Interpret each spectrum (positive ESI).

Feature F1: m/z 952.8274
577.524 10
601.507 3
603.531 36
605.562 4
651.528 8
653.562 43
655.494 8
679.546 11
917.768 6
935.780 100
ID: Ion formula C61H110NO6+; adduct and structure open. A better scan would help confirm this. Much of the strong signal is not assigned to this ion. It comes off at 1662 s.

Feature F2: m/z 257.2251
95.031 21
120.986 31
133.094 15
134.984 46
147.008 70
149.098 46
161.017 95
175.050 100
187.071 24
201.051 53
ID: Best ion formula, uncertain: C19H29+. A better scan would help confirm this. Much of the strong signal is not assigned to this ion. It comes off at 1692 s.

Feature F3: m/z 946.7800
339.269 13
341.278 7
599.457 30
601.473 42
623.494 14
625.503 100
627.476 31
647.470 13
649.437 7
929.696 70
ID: Best ion formula, uncertain: C61H104NO6+. It comes off at 1614 s.

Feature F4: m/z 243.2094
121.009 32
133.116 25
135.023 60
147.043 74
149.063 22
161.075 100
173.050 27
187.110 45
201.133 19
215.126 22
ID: Ion formula C18H27+; adduct and structure open. A better scan would help confirm this. Much of the strong signal is not assigned to this ion. It comes off at 1689 s.

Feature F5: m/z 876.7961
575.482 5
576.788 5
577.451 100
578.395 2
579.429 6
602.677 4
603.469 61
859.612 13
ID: Best ion formula, uncertain: C55H106NO6+. A better scan would help confirm this. Much of the strong signal is not assigned to this ion. It comes off at 1694 s.

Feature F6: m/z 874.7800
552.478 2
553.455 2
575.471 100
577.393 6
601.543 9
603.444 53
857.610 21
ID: Best ion formula, uncertain: C55H104NO6+. A better scan would help confirm this. It comes off at 1642 s.

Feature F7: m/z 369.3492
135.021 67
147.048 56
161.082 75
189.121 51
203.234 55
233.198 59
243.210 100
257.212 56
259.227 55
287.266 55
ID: Ion formula C27H45+; adduct and structure open. A better scan would help confirm this. Much of the strong signal is not assigned to this ion. It comes off at 1656 s.

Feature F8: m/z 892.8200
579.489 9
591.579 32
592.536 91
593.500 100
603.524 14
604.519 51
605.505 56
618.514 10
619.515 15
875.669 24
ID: Best ion formula, uncertain: C56H108NO6+. What was isolated is the M+2 isotope of that ion. It comes off at 1687 s.

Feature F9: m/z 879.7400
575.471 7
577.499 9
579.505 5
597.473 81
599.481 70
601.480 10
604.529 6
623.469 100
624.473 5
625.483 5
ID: Ion formula C55H100NaO6+; adduct and structure open. A better scan would help confirm this. It comes off at 1652 s.

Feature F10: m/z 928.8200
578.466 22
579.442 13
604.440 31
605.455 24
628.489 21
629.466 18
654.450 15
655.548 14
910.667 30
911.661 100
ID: Best ion formula, uncertain: C59H108NO6+. What was isolated is the M+2 isotope of that ion. It comes off at 1662 s.

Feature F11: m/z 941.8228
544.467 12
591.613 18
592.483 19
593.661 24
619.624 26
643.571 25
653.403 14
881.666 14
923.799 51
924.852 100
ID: Best ion formula, uncertain: C59H109N2O6+. Another ion of the same compound would help confirm this. It comes off at 1654 s.

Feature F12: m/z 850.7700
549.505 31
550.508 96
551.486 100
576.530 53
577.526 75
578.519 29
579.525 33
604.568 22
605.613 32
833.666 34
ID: Best ion formula, uncertain: C53H102NO6+. What was isolated is the M+2 isotope of that ion. It comes off at 1646 s.

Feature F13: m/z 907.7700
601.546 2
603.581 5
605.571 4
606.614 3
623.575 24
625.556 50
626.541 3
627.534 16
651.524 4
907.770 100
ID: C57H104NaO6+; most likely C57H104O6 as [M+Na]+. No structure assigned. Class: Glycerolipids. A better scan would help confirm this. Confidence 0.91. It comes off at 1678 s.
Peak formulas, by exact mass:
- 907.770 = C57H104NaO6+ (precursor)
- 625.556 = C42H73O3+

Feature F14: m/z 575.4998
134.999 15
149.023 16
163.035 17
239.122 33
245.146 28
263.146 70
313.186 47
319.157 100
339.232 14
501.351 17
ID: Ion formula C37H67O4+; adduct and structure open. A better scan would help confirm this. Much of the strong signal is not assigned to this ion. It comes off at 1652 s.

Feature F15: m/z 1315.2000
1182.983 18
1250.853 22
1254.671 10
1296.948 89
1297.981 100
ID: Best ion formula, uncertain: C90H156NO4+. Another ion of the same compound would help confirm this. It comes off at 1689 s.

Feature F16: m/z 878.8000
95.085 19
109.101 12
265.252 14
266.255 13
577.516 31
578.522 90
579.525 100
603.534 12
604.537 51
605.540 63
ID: Best ion formula, uncertain: C55H106NO6+. What was isolated is the M+2 isotope of that ion. It comes off at 1680 s.

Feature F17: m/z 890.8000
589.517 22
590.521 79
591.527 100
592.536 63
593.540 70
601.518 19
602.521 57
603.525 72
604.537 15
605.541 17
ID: Ion formula C56H106NO6+; adduct and structure open. What was isolated is the M+2 isotope of that ion. It comes off at 1663 s.

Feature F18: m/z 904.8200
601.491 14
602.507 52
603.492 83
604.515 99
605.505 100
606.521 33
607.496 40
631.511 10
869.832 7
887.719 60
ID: Ion formula C57H108NO6+; adduct and structure open. What was isolated is the M+2 isotope of that ion. It comes off at 1680 s.

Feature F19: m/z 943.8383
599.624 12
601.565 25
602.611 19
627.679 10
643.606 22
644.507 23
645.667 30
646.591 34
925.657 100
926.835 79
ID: Best ion formula, uncertain: C59H111N2O6+. Another ion of the same compound would help confirm this. Confidence 0.86. It comes off at 1678 s.
Peak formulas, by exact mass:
- 926.835 = C59H110N2O5+•
- 646.591 = C42H78O4+•
- 645.667 = C43H85N2O+
- 627.679 = C45H87+
- 601.565 = C39H73N2O2+
- 599.624 = C41H79N2+

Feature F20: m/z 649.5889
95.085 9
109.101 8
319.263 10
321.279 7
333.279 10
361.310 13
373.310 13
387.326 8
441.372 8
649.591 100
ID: A weak lead: CE 18:2, C45H76O2, [M+H]+. Confidence 0.51. It comes off at 1691 s.
Peak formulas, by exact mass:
- 649.591 = C45H77O2+ (precursor)
- 441.372 = C30H49O2+
- 387.326 = C26H43O2+
- 373.310 = C25H41O2+
- 361.310 = C24H41O2+
- 333.279 = C22H37O2+
- 321.279 = C21H37O2+
- 319.263 = C21H35O2+
- 109.101 = C8H13+
- 95.085 = C7H11+

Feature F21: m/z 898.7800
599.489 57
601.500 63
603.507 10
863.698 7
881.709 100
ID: Ion formula C57H104NO6+; adduct and structure open. A better scan would help confirm this. It comes off at 1625 s.

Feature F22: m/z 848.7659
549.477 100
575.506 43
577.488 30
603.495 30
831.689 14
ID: Best ion formula, uncertain: C53H102NO6+. It comes off at 1643 s.

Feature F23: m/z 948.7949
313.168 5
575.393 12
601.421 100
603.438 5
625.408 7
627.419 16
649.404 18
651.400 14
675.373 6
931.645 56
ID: Best ion formula, uncertain: C61H106NO6+. Much of the strong signal is not assigned to this ion. It comes off at 1623 s.

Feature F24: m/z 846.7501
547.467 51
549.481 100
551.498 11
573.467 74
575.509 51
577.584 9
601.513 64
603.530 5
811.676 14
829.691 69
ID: Ion formula C53H100NO6+; adduct and structure open. Much of the strong signal is not assigned to this ion. It comes off at 1625 s.

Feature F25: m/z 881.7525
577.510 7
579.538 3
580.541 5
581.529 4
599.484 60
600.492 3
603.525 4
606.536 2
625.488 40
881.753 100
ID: Best ion formula, uncertain: C55H102NaO6+. A better scan would help confirm this. It comes off at 1674 s.

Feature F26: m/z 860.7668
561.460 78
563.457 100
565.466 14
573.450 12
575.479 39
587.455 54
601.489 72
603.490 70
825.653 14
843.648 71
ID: Best ion formula, uncertain: C54H102NO6+. Much of the strong signal is not assigned to this ion. It comes off at 1642 s.

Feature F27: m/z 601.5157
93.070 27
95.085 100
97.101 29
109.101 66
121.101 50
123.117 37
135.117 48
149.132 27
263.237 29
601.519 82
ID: C39H69O4+; most likely C39H70O5 as [M+H-H2O]+. No structure assigned. Confidence 0.85. It comes off at 1650 s.
Peak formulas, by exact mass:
- 601.519 = C39H69O4+ (precursor)
- 263.237 = C18H31O+
- 149.132 = C11H17+
- 135.117 = C10H15+
- 123.117 = C9H15+
- 121.101 = C9H13+
- 109.101 = C8H13+
- 97.101 = C7H13+
- 95.085 = C7H11+
- 93.070 = C7H9+

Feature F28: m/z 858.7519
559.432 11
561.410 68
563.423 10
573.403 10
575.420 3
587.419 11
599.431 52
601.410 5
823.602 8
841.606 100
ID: Ion formula C54H100NO6+; adduct and structure open. A better scan would help confirm this. Much of the strong signal is not assigned to this ion. It comes off at 1607 s.

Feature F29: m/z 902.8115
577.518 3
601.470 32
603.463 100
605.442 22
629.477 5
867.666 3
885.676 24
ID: Best ion formula, uncertain: C57H108NO6+. Much of the strong signal is not assigned to this ion. It comes off at 1676 s.

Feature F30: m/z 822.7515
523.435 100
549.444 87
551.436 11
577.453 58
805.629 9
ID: Best ion formula, uncertain: C51H100NO6+. A better scan would help confirm this. Much of the strong signal is not assigned to this ion. It comes off at 1644 s.

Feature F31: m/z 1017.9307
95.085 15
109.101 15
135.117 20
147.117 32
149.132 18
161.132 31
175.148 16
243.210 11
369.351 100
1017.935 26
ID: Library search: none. Formula: undetermined. Low-mass fragments fit 161.132 C12H17+, 149.132 C11H17+, 147.117 C11H15+, 135.117 C10H15+, 109.101 C8H13+, 95.085 C7H11+. It comes off at 1689 s.

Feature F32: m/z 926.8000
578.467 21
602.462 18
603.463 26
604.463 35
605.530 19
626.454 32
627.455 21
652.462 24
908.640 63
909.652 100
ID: Ion formula C59H106NO6+; adduct and structure open. What was isolated is the M+2 isotope of that ion. It comes off at 1638 s.

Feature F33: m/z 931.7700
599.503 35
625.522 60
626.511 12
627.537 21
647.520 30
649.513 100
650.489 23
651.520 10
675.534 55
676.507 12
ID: Best ion formula, uncertain: C59H104NaO6+. It comes off at 1664 s.
Peak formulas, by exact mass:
- 675.534 = C43H72NaO4+
- 650.489 = C40H67NaO5+•
- 649.513 = C41H70NaO4+

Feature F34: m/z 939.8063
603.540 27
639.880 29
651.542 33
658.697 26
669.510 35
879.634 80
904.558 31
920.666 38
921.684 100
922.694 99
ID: Best ion formula, uncertain: C59H107N2O6+. Another ion of the same compound would help confirm this. It comes off at 1623 s.

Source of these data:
Organism: Homo sapiens
Instrument: LTQ Velos ETD
Preparation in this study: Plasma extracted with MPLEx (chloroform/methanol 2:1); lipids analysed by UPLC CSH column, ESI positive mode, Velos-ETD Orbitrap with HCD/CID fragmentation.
This injection: clinical group: undiagnosed disease network participant (proband or relative); method: LC-MS/MS lipidomics, positive mode; material: blood plasma
Title: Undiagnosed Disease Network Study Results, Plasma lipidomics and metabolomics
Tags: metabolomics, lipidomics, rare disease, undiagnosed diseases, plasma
